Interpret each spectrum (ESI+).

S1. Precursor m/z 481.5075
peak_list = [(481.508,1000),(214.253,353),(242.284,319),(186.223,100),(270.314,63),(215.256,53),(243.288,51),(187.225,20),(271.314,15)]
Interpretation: Likely formula C31H64N2O ([M+H]+, ion C31H65N2O+). Estimated probability 0.88. Eluted at 607 s.
Possible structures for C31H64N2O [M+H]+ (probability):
  1-dodecyl-3-octadecylurea, CCCCCCCCCCCCCCCCCCNC(=O)NCCCCCCCCCCCC 0.21
  CCCCCCCCCCCCCCCCNC(=O)NCCCCCCCCCCCCCC (in silico) 0.17
  none of these 0.62
Fragment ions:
  m/z 186.223 C12H28N+
  m/z 214.253 C14H32N+
  m/z 242.284 C16H36N+
  m/z 270.314 C18H40N+
  m/z 481.508 C31H65N2O+ (precursor)

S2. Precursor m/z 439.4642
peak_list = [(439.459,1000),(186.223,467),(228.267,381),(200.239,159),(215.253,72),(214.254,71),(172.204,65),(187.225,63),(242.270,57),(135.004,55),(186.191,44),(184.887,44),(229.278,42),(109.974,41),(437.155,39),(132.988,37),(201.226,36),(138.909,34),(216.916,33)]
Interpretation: Tentative formulas, best first: C28H59N2O+ (44% of fragment height). Eluted at 557 s.

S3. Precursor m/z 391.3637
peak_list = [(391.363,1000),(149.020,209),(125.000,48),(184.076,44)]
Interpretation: The ion is C23H48N2NaO+. This ion alone may not settle the call. Eluted at 492 s.

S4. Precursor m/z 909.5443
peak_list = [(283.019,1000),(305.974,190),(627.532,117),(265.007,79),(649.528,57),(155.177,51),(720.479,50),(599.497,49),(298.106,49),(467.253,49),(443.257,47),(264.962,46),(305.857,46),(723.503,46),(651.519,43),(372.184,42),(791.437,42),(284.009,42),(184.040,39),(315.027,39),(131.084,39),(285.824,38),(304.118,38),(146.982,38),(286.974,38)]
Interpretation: Likely formula C47H83O13P ([M+Na]+, ion C47H83NaO13P+). Estimated probability 0.76. Eluted at 499 s.

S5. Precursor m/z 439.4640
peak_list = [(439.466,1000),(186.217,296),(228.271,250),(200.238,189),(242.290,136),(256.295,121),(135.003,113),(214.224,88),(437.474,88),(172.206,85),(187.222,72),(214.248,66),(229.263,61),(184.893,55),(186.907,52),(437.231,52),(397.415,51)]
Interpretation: Mass differences fit C3H6 to 397.415. Fragments with one fitting formula: 172.206 C11H26N+. Eluted at 559 s.

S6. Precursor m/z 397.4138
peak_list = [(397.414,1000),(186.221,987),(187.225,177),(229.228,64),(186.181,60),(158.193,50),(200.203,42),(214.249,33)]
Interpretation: Tentative formulas, best first: C25H53N2O+ (49% of fragment height). Eluted at 547 s.

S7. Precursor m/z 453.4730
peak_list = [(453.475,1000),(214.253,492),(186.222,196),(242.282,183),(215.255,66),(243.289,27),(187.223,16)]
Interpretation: Likely 1-dodecyl-3-hexadecylurea, CCCCCCCCCCCCCCCCNC(=O)NCCCCCCCCCCCC or a close isomer (C29H60N2O, [M+H]+). Likely class: Organic carbonic acids and derivatives. Estimated probability 0.74. Eluted at 570 s.
Possible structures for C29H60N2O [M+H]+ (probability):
  1-dodecyl-3-hexadecylurea, CCCCCCCCCCCCCCCCNC(=O)NCCCCCCCCCCCC 0.74
  none of these 0.26
Fragment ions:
  m/z 186.222 C12H28N+
  m/z 214.253 C14H32N+
  m/z 242.282 C16H36N+
  m/z 453.475 C29H61N2O+ (precursor)

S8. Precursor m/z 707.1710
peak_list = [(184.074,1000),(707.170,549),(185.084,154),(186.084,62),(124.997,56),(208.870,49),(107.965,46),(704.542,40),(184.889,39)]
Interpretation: Likely siloxane background ion. A better scan would help confirm this. Estimated probability 0.93. Eluted at 513 s.

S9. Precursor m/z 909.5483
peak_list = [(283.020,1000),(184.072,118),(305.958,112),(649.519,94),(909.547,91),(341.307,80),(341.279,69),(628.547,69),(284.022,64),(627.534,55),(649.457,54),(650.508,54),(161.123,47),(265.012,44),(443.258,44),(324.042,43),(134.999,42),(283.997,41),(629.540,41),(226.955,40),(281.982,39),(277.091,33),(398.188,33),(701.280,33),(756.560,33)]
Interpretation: Likely formula C47H83O13P ([M+Na]+, ion C47H83NaO13P+). Estimated probability 0.73. Eluted at 501 s.
Fragment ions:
  m/z 341.279 C22H38NaO+
  m/z 341.307 C21H41O3+
  m/z 909.547 C47H83NaO13P+ (precursor)

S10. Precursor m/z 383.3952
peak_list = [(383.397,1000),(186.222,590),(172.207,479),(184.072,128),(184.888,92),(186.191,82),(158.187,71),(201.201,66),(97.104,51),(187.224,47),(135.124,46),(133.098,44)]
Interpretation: Fragments with one fitting formula: 172.207 C11H26N+. Tentative formulas, best first: C24H51N2O+ (38% of fragment height). Eluted at 505 s.

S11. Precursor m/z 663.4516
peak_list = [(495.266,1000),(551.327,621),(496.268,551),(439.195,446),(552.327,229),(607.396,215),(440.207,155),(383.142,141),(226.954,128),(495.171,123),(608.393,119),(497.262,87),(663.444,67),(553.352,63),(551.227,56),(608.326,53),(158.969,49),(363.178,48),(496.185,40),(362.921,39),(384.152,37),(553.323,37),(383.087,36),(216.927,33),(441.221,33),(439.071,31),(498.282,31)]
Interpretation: Likely Tris(2,4-di-tert-butylphenyl)phosphate, CC(C)(C)c1ccc(OP(=O)(Oc2ccc(C(C)(C)C)cc2C(C)(C)C)Oc2ccc(C(C)(C)C)cc2C(C)(C)C)c(C(C)(C)C)c1 (C42H63O4P, [M+H]+). Likely class: Organic phosphoric acids and derivatives. Estimated probability 0.82. Eluted at 587 s.
Possible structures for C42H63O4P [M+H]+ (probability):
  Tris(2,4-di-tert-butylphenyl)phosphate, CC(C)(C)c1ccc(OP(=O)(Oc2ccc(C(C)(C)C)cc2C(C)(C)C)Oc2ccc(C(C)(C)C)cc2C(C)(C)C)c(C(C)(C)C)c1 0.82
  none of these 0.18
Fragment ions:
  m/z 383.142 C22H24O4P+
  m/z 495.266 C30H40O4P+ loss of C12H24
  m/z 551.327 C34H48O4P+ loss of C8H16

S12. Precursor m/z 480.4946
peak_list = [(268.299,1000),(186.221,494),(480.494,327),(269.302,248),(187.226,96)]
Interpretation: Likely formula C31H62N2O ([M+H]+, ion C31H63N2O+). The selected precursor is its M+1 isotope peak. Estimated probability 0.87. Eluted at 576 s.

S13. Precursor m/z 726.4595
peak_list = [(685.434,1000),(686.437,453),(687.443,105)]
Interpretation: Tentative formulas, best first: C35H68NO14+ (89% of fragment height). Eluted at 588 s.

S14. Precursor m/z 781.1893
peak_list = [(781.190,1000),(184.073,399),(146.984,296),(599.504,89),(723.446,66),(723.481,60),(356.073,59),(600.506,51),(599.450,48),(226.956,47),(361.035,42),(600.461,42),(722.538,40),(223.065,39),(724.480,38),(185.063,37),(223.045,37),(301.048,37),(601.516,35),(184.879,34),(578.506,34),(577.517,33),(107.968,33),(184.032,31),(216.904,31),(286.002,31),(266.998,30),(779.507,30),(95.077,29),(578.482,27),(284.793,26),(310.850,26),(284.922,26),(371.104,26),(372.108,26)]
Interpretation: Likely siloxane background ion. A better scan would help confirm this. Estimated probability 0.93. Eluted at 533 s.

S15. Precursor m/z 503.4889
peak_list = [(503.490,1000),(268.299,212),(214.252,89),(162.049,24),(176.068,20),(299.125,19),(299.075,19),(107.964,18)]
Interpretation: Likely formula C31H64N2O ([M+Na]+, ion C31H64N2NaO+). This ion alone may not settle the call. Estimated probability 0.82. Eluted at 607 s.
Fragment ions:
  m/z 214.252 C14H32N+
  m/z 268.299 C18H38N+
  m/z 503.490 C31H64N2NaO+ (precursor)

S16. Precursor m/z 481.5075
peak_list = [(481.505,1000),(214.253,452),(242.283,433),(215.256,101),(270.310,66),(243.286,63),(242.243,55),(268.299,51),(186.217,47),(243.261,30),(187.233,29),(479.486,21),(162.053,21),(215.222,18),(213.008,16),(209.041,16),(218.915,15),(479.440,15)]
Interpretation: Likely formula C31H64N2O ([M+H]+, ion C31H65N2O+). A better scan would help confirm this. Estimated probability 0.82. Eluted at 605 s.
Possible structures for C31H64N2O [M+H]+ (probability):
  1-dodecyl-3-octadecylurea, CCCCCCCCCCCCCCCCCCNC(=O)NCCCCCCCCCCCC 0.17
  CCCCCCCCCCCCCCCCNC(=O)NCCCCCCCCCCCCCC (in silico) 0.14
  none of these 0.69
Fragment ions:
  m/z 214.253 C14H32N+
  m/z 242.283 C16H36N+
  m/z 268.299 C18H38N+
  m/z 481.505 C31H65N2O+ (precursor)

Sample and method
Source given for the study: animalia
MS platform: maXis
Preparation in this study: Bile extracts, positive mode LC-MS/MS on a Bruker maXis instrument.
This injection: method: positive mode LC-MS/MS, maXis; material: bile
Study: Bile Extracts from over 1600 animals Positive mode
